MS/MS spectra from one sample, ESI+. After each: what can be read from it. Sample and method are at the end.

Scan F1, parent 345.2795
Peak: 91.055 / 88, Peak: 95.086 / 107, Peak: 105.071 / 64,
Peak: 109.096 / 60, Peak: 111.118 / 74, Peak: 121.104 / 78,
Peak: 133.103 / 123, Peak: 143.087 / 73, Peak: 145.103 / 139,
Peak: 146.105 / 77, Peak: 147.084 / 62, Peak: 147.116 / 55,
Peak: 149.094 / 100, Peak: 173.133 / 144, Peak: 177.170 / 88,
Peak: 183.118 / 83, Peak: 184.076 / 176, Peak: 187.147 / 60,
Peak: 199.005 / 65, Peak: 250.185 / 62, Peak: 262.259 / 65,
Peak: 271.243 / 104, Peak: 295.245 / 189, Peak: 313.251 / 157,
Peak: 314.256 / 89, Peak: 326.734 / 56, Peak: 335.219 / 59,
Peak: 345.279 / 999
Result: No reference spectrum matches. No confident formula. Low-mass fragments fit 143.087 C11H11+, 111.118 C8H15+, 105.071 C8H9+, 95.086 C7H11+, 91.055 C7H7+. Retention time: 679 s.

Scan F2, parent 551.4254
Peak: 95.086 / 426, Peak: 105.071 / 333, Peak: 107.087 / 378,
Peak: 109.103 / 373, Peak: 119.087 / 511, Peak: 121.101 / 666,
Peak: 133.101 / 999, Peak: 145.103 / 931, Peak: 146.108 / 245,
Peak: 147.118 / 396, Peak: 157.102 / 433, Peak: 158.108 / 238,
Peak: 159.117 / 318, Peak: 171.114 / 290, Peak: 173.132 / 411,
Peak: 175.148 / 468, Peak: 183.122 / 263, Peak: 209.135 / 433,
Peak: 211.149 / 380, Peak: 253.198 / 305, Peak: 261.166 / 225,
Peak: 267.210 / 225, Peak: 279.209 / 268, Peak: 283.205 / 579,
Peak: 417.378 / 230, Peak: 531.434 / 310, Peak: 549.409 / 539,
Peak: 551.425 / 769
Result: Best ion formula, uncertain: C40H55O+. Retention time: 686 s.

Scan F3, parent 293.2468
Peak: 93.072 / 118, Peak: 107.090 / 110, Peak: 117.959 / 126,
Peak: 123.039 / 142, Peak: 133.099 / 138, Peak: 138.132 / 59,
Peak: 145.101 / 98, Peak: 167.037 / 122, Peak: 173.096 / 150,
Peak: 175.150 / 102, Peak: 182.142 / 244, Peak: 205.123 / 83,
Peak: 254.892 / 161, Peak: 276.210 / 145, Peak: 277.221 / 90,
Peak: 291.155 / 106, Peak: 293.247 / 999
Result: The ion is C17H34NaO2+. Another ion of the same compound would help confirm this. Retention time: 698 s.

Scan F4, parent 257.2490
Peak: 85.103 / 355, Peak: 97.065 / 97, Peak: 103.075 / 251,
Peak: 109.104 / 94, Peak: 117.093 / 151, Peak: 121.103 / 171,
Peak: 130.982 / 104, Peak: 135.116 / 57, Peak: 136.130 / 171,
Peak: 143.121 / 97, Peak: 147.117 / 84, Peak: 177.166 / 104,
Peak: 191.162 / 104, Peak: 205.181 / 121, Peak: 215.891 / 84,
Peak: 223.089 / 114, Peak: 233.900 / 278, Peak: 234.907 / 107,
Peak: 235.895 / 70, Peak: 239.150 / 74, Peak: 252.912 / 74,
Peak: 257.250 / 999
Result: Best ion formula, uncertain: C16H33O2+. May be an in-source fragment. Retention time: 724 s.

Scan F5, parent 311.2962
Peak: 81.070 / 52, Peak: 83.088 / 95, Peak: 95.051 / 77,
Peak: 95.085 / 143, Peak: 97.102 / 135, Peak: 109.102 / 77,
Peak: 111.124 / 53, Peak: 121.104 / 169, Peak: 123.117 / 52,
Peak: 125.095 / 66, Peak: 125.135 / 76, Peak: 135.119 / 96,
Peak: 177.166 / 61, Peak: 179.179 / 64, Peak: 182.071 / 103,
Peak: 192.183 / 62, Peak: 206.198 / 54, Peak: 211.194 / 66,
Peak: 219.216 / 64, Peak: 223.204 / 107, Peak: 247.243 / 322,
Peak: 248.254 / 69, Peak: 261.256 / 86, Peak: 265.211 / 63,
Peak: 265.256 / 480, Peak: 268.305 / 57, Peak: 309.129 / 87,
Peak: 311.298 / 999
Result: Likely the lipid FA 18:1 ethyl ester (C20H38O2, [M+H]+). Retention time: 730 s.

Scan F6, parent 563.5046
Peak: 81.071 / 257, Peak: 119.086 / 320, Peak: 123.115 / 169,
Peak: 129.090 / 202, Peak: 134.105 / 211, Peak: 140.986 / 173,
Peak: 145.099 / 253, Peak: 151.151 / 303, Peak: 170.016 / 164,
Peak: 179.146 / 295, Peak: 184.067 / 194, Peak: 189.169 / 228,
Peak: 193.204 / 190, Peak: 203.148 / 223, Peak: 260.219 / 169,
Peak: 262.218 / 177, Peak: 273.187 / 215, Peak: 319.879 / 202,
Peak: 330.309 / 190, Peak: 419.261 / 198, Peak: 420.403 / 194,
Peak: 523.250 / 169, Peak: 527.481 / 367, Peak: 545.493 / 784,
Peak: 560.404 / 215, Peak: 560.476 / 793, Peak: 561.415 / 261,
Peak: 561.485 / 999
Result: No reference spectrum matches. No confident formula. Losses from the precursor: H2O to 545.493. Low-mass fragments fit 119.086 C9H11+, 81.071 C6H9+. Retention time: 732 s.

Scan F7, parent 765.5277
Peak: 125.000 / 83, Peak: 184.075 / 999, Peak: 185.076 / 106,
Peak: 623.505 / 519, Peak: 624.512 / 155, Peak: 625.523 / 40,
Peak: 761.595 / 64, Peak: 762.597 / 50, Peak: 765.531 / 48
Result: Best ion formula, uncertain: C43H75NO8P+. What was isolated is the M+1 isotope of that ion. Retention time: 758 s.

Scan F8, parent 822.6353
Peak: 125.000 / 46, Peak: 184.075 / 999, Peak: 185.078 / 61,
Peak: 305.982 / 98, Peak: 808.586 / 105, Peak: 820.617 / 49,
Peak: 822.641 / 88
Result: Best ion formula, uncertain: C48H87NO7P+. What was isolated is the M+2 isotope of that ion. Retention time: 760 s.

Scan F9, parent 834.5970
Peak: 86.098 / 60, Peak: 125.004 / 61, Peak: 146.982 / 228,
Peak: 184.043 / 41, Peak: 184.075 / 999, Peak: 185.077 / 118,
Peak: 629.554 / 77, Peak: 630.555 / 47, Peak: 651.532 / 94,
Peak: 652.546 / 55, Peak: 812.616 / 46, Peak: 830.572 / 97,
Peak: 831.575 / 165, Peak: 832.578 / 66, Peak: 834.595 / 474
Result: Ion C48H85NO8P+, likely [M+H]+ of C48H84NO8P; structure open. Class: Glycerophospholipids. Retention time: 766 s.

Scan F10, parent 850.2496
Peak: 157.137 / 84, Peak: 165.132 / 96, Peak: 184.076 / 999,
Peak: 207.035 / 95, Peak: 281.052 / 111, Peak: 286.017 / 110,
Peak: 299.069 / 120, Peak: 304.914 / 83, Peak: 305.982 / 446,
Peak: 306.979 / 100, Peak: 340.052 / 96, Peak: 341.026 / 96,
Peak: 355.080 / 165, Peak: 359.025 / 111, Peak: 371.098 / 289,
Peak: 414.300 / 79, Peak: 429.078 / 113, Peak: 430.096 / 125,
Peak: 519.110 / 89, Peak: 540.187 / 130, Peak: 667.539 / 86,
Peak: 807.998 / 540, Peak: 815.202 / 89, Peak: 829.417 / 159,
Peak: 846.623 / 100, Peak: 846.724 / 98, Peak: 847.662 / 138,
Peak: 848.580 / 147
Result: Reads as siloxane background ion. A better scan would help confirm this. Retention time: 800 s.

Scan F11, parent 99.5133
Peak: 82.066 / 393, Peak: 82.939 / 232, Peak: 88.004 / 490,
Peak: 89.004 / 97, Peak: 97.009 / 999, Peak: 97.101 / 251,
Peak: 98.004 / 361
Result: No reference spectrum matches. No confident formula. Retention time: 844 s.

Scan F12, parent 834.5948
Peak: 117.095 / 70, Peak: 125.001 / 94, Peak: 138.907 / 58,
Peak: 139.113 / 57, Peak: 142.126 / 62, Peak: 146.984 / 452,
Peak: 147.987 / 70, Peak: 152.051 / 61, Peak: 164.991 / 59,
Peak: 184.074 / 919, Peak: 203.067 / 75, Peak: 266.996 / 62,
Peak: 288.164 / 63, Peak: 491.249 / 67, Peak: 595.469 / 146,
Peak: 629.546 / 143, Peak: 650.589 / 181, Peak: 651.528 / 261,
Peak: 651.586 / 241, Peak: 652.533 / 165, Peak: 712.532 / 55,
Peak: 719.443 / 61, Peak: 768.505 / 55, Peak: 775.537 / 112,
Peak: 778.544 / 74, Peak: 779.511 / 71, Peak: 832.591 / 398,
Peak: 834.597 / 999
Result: Tentatively the lipid PC 40:7 (C48H82NO8P, [M+H]+). What was isolated is the M+2 isotope of that ion. Retention time: 856 s.

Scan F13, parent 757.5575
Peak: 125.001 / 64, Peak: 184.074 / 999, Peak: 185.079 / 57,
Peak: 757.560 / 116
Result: Likely the lipid PC 34:3 (C42H78NO8P, [M+H]+). What was isolated is the M+1 isotope of that ion. Retention time: 875 s.

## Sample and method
Source: Homo sapiens
Instrument: maXis 4G
Preparation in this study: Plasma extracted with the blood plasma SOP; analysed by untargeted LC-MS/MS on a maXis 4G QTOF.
Clinical group: healthy
Material: blood plasma
Project: Nobel twin study blood plasma
Accession: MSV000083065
